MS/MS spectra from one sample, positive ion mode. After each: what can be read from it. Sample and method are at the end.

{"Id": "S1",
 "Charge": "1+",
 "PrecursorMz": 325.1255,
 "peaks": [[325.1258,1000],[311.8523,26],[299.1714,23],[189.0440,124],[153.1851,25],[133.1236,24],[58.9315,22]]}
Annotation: Best ion formula, uncertain: C14H22NaO7+. A better scan would help confirm this. tR 0.7 min.

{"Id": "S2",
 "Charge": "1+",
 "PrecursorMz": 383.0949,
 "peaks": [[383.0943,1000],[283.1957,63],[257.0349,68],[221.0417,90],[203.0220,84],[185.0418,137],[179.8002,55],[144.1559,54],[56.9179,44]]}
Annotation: Losses from the precursor: C6H10O5 to 221.0417. Assigned ions: 221.0417 C9H10NaO5+, 185.0418 C6H10NaO5+. Best ion formula, uncertain: C15H20NaO10+. tR 0.7 min.

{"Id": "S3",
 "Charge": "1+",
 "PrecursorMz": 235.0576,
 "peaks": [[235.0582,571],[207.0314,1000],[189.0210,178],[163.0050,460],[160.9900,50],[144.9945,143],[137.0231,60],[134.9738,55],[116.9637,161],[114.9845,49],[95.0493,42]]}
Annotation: Likely siloxane background ion. tR 0.8 min.

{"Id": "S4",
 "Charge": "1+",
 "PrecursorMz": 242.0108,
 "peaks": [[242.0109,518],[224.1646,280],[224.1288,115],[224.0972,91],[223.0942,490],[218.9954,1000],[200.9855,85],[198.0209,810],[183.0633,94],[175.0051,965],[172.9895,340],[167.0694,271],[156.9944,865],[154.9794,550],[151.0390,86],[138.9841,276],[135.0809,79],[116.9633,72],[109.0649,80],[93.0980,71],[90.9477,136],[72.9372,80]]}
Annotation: Probably not a sample metabolite as such: iron adduct ion, FeC8H12NO4+. tR 0.8 min.

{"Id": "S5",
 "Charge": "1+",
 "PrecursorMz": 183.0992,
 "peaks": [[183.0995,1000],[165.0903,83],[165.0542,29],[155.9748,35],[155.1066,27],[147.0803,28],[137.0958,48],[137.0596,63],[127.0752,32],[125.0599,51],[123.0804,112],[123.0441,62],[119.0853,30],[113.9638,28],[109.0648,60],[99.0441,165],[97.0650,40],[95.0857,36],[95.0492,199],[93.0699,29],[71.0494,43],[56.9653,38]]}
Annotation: Likely inorganic or metal-containing ion. A better scan would help confirm this. tR 0.8 min.

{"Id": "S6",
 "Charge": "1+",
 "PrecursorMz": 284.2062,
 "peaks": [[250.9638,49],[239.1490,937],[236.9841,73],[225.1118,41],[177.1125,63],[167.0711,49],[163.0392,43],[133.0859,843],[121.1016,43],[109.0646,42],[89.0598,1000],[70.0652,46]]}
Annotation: Losses from the precursor: C2H7N to 239.1490. Main product ions: 239.1490 C10H23O6+, 133.0859 C6H13O3+, 89.0598 C4H9O2+. [M+NH4]+ of C12H26O6; best candidate, uncertain: 3,6,9,12,15-Pentaoxaheptadecan-1-ol, CCOCCOCCOCCOCCOCCO. tR 0.8 min.
Structure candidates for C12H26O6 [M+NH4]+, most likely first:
  3,6,9,12,15-Pentaoxaheptadecan-1-ol, CCOCCOCCOCCOCCOCCO (53%)
  something else (47%)

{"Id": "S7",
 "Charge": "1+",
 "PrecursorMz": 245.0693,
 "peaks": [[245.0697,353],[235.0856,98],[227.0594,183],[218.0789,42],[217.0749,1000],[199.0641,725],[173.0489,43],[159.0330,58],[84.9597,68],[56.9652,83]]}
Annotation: Likely metal adduct ion. tR 0.8 min.

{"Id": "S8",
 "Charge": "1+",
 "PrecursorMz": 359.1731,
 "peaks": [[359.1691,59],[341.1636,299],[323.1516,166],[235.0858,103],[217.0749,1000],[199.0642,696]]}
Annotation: Losses from the precursor: H2O to 341.1636, 2 H2O to 323.1516. No confident formula. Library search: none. tR 0.8 min.

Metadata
MS platform: Q Exactive
Run type: blank
Method: C18 RP-UHPLC Q Exactive positive
Title: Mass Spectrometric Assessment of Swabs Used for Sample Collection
Tags: Swab, metabolomics, GNPS, feces
